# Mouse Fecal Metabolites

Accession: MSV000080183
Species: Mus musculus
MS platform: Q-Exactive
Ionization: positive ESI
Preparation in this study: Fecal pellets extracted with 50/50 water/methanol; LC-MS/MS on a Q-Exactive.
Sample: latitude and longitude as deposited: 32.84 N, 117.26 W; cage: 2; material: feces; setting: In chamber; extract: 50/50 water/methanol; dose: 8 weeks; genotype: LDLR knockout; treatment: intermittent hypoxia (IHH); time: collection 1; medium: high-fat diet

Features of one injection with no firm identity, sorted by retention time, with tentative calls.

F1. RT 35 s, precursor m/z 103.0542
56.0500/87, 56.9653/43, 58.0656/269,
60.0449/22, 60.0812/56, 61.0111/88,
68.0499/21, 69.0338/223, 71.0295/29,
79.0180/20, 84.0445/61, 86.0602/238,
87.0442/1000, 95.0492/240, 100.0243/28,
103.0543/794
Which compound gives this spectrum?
The ion is C8H7+. This scan alone may not settle the call. Some main peaks are unassigned, so the spectrum may be mixed.

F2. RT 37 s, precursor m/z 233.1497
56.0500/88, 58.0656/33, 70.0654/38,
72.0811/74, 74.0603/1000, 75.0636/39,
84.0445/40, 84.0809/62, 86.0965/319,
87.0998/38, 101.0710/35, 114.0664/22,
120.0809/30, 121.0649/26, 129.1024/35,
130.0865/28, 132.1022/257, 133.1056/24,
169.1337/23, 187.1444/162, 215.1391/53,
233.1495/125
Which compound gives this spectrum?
Precursor loses CH2O2 to 187.1444. Ion C10H21N2O4+, likely [M+H]+ of C10H20N2O4; structure open. Likely class: Carboxylic acids and derivatives. (p = 0.97).
Candidates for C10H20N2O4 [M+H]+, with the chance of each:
- Threonylleucine, CC(C)CC(NC(=O)C(N)C(C)O)C(=O)O, p=30%
- Thr-Ile, CCC(C)C(NC(=O)C(N)C(C)O)C(=O)O, p=10%
- something else, p=60%

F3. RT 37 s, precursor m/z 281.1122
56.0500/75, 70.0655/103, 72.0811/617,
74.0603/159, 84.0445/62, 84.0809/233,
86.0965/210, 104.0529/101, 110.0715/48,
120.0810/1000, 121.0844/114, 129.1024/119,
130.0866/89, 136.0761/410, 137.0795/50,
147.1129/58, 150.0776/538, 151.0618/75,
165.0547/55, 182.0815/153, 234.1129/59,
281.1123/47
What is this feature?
[M+H]+ of C13H16N2O5; a weak lead is H-phe-asp-oh, NC(Cc1ccccc1)C(=O)NC(CC(=O)O)C(=O)O or something close to it. Likely class: Carboxylic acids and derivatives. (p = 0.68).
Candidates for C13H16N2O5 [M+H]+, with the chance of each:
- H-phe-asp-oh, NC(Cc1ccccc1)C(=O)NC(CC(=O)O)C(=O)O, p=68%
- something else, p=32%

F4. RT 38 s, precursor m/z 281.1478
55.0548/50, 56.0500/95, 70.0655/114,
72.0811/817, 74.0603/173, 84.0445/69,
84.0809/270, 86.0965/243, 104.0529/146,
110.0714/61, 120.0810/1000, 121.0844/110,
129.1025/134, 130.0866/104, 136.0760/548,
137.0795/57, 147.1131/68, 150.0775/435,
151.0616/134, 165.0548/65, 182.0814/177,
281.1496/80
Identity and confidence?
[M+H]+ of C14H20N2O4; a weak lead is Val-Tyr, CC(C)C(N)C(=O)NC(Cc1ccc(O)cc1)C(=O)O or something close to it. (p = 0.68).
Candidates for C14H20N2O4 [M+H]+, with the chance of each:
- Val-Tyr, CC(C)C(N)C(=O)NC(Cc1ccc(O)cc1)C(=O)O, p=68%
- something else, p=32%

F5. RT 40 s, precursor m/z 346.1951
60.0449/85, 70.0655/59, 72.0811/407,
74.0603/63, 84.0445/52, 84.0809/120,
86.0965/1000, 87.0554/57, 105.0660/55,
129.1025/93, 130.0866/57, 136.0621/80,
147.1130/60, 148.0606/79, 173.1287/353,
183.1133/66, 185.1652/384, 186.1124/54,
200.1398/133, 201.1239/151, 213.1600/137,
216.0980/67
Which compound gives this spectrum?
Ion C15H28N3O6+, likely [M+H]+ of C15H27N3O6; structure open. Likely class: Polypeptides. (p = 0.95).
Candidates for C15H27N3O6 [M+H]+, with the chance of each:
- Val-Leu-Asp, CC(C)CC(NC(=O)C(N)C(C)C)C(=O)NC(CC(=O)O)C(=O)O, p=11%
- Val-Ile-Asp, CCC(C)C(NC(=O)C(N)C(C)C)C(=O)NC(CC(=O)O)C(=O)O, p=5%
- Leu-Val-Asp, CC(C)CC(N)C(=O)NC(C(=O)NC(CC(=O)O)C(=O)O)C(C)C, p=3%
- something else, p=81%

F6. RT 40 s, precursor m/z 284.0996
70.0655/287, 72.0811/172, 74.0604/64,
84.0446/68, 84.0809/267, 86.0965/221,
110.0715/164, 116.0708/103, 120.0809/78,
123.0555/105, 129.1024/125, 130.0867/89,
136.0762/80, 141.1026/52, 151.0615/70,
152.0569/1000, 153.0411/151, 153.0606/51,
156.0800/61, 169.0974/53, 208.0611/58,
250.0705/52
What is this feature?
Precursor loses C5H8O4 to 152.0569. Best ion formula, uncertain: C10H14N5O5+. (p = 0.84).
Candidates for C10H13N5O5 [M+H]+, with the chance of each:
- Guanosine, Nc1nc2c(ncn2C2OC(CO)C(O)C2O)c(=O)[nH]1, p=10%
- something else, p=90%

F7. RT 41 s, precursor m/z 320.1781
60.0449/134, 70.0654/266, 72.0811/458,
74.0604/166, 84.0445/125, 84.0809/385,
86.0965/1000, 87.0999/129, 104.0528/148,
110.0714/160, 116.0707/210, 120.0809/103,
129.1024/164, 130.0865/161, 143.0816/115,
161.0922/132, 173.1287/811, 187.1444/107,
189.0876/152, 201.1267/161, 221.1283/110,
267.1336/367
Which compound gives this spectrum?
Fragments with one fitting formula: 86.0965 C5H12N+, 84.0809 C5H10N+, 72.0811 C4H10N+. Formula: undetermined. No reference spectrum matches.

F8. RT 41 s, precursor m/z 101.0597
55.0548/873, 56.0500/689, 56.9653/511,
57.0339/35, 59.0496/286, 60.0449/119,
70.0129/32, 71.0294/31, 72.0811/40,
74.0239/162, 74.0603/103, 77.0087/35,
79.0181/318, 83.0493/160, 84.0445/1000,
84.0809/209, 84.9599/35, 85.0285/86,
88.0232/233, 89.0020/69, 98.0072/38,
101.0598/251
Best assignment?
Precursor loses H2O to 83.0493, C2H2O to 59.0496, CH2O2 to 55.0548. Fragments with one fitting formula: 59.0496 C3H7O+, 56.0500 C3H6N+, 55.0548 C4H7+. Formula: undetermined. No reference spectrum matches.

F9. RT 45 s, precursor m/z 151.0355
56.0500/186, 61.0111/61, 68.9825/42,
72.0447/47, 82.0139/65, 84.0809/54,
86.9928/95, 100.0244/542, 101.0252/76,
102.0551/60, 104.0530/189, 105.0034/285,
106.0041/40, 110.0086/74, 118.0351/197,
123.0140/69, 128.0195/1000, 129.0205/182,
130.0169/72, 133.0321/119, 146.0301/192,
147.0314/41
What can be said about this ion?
Probably not a sample metabolite as such: magnesium adduct ion, MgC5H7N2O2+. (p = 0.79)

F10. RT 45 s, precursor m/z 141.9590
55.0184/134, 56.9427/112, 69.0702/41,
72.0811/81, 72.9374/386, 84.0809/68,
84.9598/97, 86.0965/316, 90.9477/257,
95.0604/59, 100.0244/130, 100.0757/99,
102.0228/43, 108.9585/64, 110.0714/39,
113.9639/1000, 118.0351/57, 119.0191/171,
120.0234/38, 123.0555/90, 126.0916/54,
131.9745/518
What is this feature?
Probably not a sample metabolite as such: iron adduct ion, FeC3H4NO2+. (p = 0.97)

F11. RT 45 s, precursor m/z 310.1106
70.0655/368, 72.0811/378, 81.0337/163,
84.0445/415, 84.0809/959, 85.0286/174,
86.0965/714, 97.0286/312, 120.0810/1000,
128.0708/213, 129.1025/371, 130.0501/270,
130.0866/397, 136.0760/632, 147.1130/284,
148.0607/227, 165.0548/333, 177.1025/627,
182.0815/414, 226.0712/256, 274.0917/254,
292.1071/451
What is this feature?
Precursor loses 2 H2O to 274.0917. Best ion formula, uncertain: C11H20NO9+. (p = 0.50).
Candidates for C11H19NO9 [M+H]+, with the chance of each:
- O=C(O)CCC(NCC(=O)C(O)C(O)C(O)CO)C(=O)O, p=10%
- something else, p=90%

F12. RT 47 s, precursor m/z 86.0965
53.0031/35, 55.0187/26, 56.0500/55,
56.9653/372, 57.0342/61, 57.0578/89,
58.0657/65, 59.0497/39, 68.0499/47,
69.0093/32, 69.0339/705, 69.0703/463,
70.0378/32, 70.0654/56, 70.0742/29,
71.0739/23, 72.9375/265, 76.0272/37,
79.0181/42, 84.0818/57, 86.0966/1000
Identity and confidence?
Precursor loses NH3 to 69.0703. The ion is C5H12N+. May be an in-source fragment.

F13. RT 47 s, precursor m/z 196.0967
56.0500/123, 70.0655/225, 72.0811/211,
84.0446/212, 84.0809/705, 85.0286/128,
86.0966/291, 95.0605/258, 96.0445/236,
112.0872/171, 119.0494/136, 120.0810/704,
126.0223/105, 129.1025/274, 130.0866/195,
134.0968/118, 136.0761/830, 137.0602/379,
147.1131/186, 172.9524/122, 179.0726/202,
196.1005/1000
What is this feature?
Precursor loses C2H4O2 to 136.0761. Fragments with one fitting formula: 120.0810 C8H10N+, 86.0966 C5H12N+, 84.0809 C5H10N+. Ranked ion formulas (unconfirmed): C10H14NO3+, score 0.85. If right, neutral C10H13NO3, [M+H]+. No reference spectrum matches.

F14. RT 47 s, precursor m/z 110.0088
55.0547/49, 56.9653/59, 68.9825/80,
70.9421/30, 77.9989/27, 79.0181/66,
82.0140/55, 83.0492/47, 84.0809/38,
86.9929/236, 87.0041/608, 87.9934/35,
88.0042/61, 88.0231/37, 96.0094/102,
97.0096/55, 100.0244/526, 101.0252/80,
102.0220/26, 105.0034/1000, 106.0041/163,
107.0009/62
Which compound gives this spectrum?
Probably not a sample metabolite as such: magnesium adduct ion, MgC3H4NO2+. (p = 0.96)

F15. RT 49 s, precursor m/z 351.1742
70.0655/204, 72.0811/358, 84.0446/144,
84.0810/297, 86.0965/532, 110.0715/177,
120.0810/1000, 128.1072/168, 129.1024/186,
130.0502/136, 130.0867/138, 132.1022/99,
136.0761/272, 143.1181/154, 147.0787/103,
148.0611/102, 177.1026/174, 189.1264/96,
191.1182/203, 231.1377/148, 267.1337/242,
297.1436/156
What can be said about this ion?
Precursor loses 3 H2O to 297.1436. Ion C14H27N2O8+, likely [M+H]+ of C14H26N2O8; structure open. This scan alone may not settle the call. (p = 0.76)

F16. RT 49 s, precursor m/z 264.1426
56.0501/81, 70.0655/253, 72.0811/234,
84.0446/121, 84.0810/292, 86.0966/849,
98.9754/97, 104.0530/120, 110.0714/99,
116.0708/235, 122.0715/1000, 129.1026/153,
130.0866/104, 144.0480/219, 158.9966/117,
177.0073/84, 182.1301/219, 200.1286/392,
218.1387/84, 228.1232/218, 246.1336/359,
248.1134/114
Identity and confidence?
Precursor loses H2O to 246.1336, 2 H2O to 228.1232, C6H12O6 to 84.0810. Ion C11H22NO6+, likely [M+H]+ of C11H21NO6; structure open. This scan alone may not settle the call. (p = 0.76).
Candidates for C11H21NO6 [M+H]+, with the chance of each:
- CC(C)CC(NCC(=O)C(O)C(O)CO)C(=O)O, p=10%
- something else, p=90%

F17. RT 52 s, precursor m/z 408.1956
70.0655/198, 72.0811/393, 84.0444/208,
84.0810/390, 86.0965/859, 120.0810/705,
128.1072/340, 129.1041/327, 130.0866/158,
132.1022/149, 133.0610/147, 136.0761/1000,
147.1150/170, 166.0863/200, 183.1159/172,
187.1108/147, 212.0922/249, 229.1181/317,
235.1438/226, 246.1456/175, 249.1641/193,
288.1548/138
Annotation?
Precursor loses C6H10O5 to 246.1456. Best ion formula, uncertain: C16H30N3O9+. This scan alone may not settle the call. (p = 0.73)

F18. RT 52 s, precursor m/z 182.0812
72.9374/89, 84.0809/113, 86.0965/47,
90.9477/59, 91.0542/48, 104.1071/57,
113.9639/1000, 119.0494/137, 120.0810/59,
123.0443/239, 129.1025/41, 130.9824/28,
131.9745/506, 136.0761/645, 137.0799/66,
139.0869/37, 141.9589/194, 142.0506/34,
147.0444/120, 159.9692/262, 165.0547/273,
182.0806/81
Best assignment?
Precursor loses NH3 to 165.0547, H2O + NH3 to 147.0444, CH2O2 to 136.0761. The ion is C9H12NO3+. Some main peaks are unassigned, so the spectrum may be mixed.

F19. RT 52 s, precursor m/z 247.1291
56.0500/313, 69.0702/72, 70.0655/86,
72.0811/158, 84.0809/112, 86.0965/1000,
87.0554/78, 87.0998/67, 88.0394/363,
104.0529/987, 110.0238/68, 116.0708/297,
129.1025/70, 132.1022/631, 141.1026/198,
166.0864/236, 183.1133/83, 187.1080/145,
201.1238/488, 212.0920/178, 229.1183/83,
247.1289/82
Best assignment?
Precursor loses H2O + NH3 to 212.0920, CH2O2 to 201.1238, C2H4O2 to 187.1080. [M+H]+ of C10H18N2O5; a weak lead is Asp-Ile, CCC(C)C(NC(=O)C(N)CC(=O)O)C(=O)O or something close to it. (p = 0.63).
Candidates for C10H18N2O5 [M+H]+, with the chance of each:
- Asp-Ile, CCC(C)C(NC(=O)C(N)CC(=O)O)C(=O)O, p=63%
- aspartylleucine, CC(C)CC(NC(=O)C(N)CC(=O)O)C(=O)O, p=11%
- something else, p=26%

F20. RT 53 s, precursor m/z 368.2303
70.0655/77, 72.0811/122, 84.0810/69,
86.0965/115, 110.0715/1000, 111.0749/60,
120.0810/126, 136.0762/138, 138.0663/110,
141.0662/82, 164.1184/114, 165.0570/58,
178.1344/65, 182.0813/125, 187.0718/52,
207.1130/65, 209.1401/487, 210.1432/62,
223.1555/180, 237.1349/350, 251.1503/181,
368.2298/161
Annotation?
Ion C17H30N5O4+, likely [M+H]+ of C17H29N5O4; structure open. (p = 0.99).
Candidates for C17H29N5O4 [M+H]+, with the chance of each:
- CCC(C)C(NC(=O)C(NC(=O)C(N)Cc1cnc[nH]1)C(C)C)C(=O)O, p=17%
- CC(C)CC(NC(=O)C(NC(=O)C(N)Cc1cnc[nH]1)C(C)C)C(=O)O, p=6%
- something else, p=77%

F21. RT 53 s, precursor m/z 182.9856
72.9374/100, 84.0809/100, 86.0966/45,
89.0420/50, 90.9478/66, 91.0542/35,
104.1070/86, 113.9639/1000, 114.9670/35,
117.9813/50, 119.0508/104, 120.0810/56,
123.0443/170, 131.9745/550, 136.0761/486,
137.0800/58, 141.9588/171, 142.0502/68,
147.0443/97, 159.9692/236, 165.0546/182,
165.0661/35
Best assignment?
Probably not a sample metabolite as such: iron adduct ion, FeC5H7N2O2+. (p = 0.77)

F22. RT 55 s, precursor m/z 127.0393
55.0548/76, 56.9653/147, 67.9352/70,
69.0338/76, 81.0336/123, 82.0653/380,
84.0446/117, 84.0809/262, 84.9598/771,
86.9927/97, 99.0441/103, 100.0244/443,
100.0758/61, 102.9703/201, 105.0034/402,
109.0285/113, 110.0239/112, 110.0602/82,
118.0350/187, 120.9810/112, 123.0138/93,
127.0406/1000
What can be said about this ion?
Precursor loses H2O to 109.0285, CO to 99.0441, CH2O2 to 81.0336. Fragments with one fitting formula: 55.0548 C4H7+. Formula: undetermined. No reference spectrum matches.
